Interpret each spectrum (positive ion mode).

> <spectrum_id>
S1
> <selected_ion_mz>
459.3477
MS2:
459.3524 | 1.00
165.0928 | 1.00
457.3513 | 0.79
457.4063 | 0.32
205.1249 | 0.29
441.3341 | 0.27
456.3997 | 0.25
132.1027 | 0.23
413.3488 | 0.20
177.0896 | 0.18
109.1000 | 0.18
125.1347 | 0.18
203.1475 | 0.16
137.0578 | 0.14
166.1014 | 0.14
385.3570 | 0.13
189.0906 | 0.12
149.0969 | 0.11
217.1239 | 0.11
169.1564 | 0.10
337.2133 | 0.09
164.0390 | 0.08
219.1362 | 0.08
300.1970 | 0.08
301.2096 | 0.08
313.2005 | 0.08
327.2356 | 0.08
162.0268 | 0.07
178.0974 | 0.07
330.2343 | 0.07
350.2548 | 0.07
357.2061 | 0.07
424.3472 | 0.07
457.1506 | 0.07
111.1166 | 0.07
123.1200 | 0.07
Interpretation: Mass differences fit H2O to 441.3341. Small ions: 111.1166 C8H15+. It comes off at 9.8 min.

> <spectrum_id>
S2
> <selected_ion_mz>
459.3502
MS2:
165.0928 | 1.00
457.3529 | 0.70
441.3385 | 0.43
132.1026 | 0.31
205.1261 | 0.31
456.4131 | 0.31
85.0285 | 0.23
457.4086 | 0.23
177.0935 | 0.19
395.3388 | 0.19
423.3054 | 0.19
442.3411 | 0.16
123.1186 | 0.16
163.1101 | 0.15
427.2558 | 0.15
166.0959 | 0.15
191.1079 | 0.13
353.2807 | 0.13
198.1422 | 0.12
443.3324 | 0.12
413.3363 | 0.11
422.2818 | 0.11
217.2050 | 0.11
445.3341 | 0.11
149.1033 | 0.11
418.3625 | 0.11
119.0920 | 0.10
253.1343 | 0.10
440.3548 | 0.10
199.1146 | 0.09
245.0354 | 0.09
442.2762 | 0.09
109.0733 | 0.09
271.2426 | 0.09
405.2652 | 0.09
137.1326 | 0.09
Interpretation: Ion formula C29H47O4+; adduct and structure open. This scan alone may not settle the call. Much of the strong signal is not assigned to this ion. It comes off at 9.8 min.

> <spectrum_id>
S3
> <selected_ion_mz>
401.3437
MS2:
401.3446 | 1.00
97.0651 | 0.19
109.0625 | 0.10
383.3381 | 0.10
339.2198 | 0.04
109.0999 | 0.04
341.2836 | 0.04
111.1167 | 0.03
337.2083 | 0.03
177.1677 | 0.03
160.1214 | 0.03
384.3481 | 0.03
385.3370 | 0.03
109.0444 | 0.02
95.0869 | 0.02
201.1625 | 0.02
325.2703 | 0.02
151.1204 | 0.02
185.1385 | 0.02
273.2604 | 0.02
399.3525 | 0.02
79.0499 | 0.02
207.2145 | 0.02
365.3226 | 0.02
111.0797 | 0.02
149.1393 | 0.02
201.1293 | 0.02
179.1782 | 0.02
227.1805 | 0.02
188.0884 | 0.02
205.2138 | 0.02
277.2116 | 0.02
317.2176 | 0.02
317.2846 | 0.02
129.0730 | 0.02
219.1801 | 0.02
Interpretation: Tentative composition C27H45O2+. It comes off at 9.8 min.

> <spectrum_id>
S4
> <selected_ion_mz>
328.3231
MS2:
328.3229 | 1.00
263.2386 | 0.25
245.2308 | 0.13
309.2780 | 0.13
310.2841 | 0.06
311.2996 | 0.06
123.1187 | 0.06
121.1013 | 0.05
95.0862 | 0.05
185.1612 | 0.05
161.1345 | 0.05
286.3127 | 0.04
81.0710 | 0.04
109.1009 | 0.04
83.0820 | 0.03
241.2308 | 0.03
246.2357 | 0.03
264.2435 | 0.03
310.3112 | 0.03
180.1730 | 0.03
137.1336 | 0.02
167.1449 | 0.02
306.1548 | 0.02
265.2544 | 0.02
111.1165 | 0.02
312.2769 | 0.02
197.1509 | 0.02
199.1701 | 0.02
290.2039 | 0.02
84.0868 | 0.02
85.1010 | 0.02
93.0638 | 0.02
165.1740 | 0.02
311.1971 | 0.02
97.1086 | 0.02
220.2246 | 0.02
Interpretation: Likely formula C20H41NO2 ([M+H]+, ion C20H42NO2+). It comes off at 9.9 min.

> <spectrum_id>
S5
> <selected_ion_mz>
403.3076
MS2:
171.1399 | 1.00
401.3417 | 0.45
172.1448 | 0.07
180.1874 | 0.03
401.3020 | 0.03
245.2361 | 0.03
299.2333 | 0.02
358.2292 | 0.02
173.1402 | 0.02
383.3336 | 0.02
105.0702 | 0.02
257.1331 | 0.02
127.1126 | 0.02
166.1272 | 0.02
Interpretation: Tentative composition C22H43O6+. This scan alone may not settle the call. Much of the strong signal is not assigned to this ion. It comes off at 9.9 min.

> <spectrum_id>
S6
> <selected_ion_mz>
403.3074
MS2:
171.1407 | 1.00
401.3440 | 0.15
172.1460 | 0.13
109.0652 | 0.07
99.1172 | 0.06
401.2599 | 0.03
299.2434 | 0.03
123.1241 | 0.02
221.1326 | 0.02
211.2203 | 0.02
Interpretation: Tentative composition C22H43O6+. This scan alone may not settle the call. Much of the strong signal is not assigned to this ion. It comes off at 10.0 min.

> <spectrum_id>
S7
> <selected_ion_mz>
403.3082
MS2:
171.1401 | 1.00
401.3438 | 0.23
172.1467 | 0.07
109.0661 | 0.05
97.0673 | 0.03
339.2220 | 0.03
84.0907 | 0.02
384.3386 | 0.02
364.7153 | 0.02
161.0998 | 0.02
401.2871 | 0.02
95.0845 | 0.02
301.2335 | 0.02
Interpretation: Tentative composition C22H43O6+. This scan alone may not settle the call. Much of the strong signal is not assigned to this ion. It comes off at 10.0 min.

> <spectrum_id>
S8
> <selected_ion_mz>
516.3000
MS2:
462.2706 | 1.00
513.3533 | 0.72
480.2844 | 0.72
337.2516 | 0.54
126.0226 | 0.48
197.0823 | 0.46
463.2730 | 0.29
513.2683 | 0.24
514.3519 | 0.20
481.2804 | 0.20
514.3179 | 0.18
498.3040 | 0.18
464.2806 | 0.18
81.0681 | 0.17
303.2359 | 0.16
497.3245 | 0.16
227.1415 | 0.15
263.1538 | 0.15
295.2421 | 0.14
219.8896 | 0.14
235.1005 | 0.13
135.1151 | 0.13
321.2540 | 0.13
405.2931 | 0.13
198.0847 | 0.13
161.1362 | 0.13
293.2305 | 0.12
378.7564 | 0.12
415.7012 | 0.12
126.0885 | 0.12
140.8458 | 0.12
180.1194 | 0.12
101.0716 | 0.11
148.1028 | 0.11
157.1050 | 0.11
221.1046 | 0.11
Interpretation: Ion formula C26H46NO7S+; adduct and structure open. It comes off at 10.0 min.

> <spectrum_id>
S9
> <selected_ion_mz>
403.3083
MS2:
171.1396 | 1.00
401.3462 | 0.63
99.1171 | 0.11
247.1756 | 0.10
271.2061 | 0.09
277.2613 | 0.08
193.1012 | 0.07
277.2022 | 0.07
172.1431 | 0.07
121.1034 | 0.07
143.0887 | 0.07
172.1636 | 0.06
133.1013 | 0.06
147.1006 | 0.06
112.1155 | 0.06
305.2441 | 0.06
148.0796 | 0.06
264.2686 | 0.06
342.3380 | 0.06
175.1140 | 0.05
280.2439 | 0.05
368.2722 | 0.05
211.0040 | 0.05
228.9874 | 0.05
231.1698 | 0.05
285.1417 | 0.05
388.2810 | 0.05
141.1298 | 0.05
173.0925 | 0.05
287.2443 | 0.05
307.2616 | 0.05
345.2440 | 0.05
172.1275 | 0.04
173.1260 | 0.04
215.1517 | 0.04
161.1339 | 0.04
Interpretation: Tentatively Triethylene glycol bis(2-ethylhexanoate), CCCCC(CC)C(=O)OCCOCCOCCOC(=O)C(CC)CCCC or a related isomer (C22H42O6, [M+H]+). It comes off at 10.0 min.
Candidates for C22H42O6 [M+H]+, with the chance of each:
  Triethylene glycol bis(2-ethylhexanoate), CCCCC(CC)C(=O)OCCOCCOCCOC(=O)C(CC)CCCC, p=43%
  2-[2-(2-octanoyloxyethoxy)ethoxy]ethyl octanoate, CCCCCCCC(=O)OCCOCCOCCOC(=O)CCCCCCC, p=3%
  none of these, p=54%
Peak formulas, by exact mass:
  307.2616 C20H35O2+
  305.2441 C20H33O2+
  277.2022 C14H29O5+
  271.2061 C19H27O+
  171.1396 C10H19O2+
  161.1339 C12H17+
  147.1006 C7H15O3+
  133.1013 C10H13+
  99.1171 C7H15+

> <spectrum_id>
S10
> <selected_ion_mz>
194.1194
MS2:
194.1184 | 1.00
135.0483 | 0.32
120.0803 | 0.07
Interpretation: Ion formula C11H16NO2+; adduct and structure open. This scan alone may not settle the call. It comes off at 10.0 min.

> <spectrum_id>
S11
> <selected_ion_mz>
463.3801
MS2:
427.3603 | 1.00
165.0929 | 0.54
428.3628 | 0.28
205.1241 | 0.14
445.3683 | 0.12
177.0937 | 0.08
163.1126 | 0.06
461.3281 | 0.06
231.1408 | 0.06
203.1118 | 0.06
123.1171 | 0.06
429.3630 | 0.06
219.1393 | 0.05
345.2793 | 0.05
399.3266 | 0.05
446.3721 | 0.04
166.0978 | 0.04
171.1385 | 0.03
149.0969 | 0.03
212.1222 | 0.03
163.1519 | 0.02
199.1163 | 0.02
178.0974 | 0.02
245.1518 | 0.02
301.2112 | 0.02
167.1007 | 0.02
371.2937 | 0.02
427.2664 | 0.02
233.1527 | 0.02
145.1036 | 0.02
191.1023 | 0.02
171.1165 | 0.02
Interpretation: Tentatively Cc1c(C)c2c(c(C)c1O)CCC(C)(CCCC(C)CCCC(C)(O)CCCC(C)(C)O)O2 or a related isomer (C29H50O4, [M+H]+). It comes off at 10.1 min.
Candidates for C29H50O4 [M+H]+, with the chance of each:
  Cc1c(C)c2c(c(C)c1O)CCC(C)(CCCC(C)CCCC(C)(O)CCCC(C)(C)O)O2, p=37%
  CC1=C(C)C(=O)C(CCC(C)(O)CCCC(C)CCCC(C)CCCC(C)(C)O)=C(C)C1=O, p=10%
  Cc1c(C)c2c(c(C)c1O)CCC(C)(CCCC(C)CC(O)CC(C)CCCC(C)(C)O)O2, p=9%
  Cc1c(C)c2c(c(C)c1O)CC(O)C(C)(CCCC(C)CCCC(C)CCCC(C)CO)O2 (in silico), p=4%
  none of these, p=40%
Peak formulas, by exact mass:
  445.3683 C29H49O3+
  427.3603 C29H47O2+
  399.3266 C27H43O2+
  345.2793 C23H37O2+
  219.1393 C14H19O2+
  205.1241 C13H17O2+
  163.1126 C11H15O+
  123.1171 C9H15+

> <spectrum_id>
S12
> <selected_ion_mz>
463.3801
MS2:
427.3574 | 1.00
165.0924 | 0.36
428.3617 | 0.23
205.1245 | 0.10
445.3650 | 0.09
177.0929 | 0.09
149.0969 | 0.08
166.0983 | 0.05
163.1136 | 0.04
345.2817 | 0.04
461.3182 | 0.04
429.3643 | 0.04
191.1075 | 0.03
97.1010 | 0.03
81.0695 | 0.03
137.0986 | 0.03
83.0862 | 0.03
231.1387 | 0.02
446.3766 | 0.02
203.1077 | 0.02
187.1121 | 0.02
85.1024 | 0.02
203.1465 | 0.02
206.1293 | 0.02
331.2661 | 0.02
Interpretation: Tentatively Cc1c(C)c2c(c(C)c1O)CCC(C)(CCCC(C)CCCC(C)(O)CCCC(C)(C)O)O2 or a related isomer (C29H50O4, [M+H]+). It comes off at 10.1 min.
Candidates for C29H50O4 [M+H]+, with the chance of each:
  Cc1c(C)c2c(c(C)c1O)CCC(C)(CCCC(C)CCCC(C)(O)CCCC(C)(C)O)O2, p=37%
  CC1=C(C)C(=O)C(CCC(C)(O)CCCC(C)CCCC(C)CCCC(C)(C)O)=C(C)C1=O, p=10%
  Cc1c(C)c2c(c(C)c1O)CCC(C)(CCCC(C)CC(O)CC(C)CCCC(C)(C)O)O2, p=9%
  Cc1c(C)c2c(c(C)c1O)CC(O)C(C)(CCCC(C)CCCC(C)CCCC(C)CO)O2 (in silico), p=4%
  none of these, p=40%
Peak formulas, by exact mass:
  445.3650 C29H49O3+
  427.3574 C29H47O2+
  165.0924 C10H13O2+
  149.0969 C10H13O+

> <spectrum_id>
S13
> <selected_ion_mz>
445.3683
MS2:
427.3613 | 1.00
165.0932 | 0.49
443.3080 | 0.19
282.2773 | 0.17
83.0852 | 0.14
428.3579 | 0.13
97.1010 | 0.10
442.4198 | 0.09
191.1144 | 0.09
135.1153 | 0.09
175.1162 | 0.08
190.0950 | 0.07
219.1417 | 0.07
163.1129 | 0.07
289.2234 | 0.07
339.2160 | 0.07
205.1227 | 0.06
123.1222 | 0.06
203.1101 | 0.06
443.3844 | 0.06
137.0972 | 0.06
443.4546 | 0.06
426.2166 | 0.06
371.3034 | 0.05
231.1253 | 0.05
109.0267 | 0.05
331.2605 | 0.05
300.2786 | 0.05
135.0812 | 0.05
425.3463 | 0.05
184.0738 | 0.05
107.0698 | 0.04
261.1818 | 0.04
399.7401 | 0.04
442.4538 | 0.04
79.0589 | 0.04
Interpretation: Tentative composition C29H49O3+. It comes off at 10.1 min.

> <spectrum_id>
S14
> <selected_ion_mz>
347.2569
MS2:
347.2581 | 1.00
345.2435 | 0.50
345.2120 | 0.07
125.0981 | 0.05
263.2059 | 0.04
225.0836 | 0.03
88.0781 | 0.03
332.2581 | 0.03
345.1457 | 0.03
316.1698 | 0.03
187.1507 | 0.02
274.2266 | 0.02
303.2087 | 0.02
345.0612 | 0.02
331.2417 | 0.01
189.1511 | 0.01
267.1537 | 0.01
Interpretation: Ion formula C20H36NaO3+; adduct and structure open. This ion alone may not settle the call. It comes off at 10.1 min.

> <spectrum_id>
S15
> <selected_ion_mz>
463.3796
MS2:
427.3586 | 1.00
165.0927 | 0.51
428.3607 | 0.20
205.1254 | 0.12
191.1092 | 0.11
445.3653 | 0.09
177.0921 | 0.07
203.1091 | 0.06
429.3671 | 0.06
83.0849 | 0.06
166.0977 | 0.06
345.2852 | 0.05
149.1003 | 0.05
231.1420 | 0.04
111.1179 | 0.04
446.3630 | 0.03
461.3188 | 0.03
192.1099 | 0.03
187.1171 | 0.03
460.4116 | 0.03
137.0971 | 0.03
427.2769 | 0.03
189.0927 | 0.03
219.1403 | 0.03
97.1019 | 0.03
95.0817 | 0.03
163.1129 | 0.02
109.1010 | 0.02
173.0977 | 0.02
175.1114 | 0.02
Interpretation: Ion formula C29H51O4+; adduct and structure open. This scan alone may not settle the call. It comes off at 10.1 min.
Peak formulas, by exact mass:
  445.3653 C29H49O3+
  427.3586 C29H47O2+
  177.0921 C11H13O2+
  83.0849 C6H11+

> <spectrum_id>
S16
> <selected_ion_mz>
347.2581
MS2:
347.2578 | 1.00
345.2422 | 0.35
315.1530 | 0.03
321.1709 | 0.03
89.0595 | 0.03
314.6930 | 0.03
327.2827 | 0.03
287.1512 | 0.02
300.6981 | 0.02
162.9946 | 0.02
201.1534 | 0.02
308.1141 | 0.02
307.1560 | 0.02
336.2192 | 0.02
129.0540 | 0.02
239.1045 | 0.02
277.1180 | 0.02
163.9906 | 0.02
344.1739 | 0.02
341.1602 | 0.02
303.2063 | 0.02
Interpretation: Tentative composition C20H36NaO3+. This scan alone may not settle the call. It comes off at 10.1 min.

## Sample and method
Source: Mus musculus
MS platform: maXis
Preparation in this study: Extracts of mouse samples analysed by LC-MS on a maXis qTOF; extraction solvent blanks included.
Genotype: Cd8a knockout
Model: MUP-uPA
Dataset: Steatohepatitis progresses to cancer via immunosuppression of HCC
